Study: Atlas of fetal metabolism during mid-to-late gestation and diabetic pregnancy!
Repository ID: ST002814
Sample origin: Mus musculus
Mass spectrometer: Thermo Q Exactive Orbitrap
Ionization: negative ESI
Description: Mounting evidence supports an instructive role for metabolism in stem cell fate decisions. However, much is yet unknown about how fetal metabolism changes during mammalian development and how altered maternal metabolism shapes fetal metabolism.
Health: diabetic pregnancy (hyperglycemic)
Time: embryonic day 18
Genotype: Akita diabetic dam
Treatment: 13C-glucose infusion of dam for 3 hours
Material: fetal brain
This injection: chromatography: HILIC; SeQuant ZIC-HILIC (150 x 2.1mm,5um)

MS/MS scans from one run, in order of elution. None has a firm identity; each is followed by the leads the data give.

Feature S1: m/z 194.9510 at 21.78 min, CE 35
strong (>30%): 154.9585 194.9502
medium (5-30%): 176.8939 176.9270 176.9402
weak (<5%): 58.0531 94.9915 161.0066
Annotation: Likely inorganic or metal-containing ion. Estimated probability 0.80.

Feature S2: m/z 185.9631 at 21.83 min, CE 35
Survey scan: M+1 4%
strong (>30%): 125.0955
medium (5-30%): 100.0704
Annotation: Likely inorganic or metal-containing ion. A better scan would help confirm this. Estimated probability 0.78.

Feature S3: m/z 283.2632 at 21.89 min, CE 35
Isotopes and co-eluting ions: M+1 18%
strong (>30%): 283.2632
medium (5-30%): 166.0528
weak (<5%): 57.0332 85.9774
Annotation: Ion formula C18H35O2-; adduct and structure open.

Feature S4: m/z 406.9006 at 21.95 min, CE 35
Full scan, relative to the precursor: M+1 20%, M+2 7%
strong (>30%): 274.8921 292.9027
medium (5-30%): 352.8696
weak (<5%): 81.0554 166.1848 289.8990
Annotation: Likely inorganic or metal-containing ion. Estimated probability 0.80.

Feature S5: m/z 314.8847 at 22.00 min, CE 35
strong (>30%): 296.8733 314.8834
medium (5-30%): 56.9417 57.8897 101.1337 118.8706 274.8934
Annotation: Likely inorganic or metal-containing ion. Estimated probability 0.65.

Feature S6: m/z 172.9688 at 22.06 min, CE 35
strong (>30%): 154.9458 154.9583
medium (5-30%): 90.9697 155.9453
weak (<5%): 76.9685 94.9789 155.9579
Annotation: Likely inorganic or metal-containing ion. Estimated probability 0.80. The spectrum may be mixed.

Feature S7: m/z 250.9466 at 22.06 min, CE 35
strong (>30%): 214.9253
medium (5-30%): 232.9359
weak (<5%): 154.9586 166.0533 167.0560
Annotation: Likely inorganic or metal-containing ion. Estimated probability 0.80.

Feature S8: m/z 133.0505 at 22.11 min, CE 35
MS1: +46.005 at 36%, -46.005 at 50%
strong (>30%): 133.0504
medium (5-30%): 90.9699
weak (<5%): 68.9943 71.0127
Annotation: Ion formula C5H9O4-; adduct and structure open. A better scan would help confirm this.
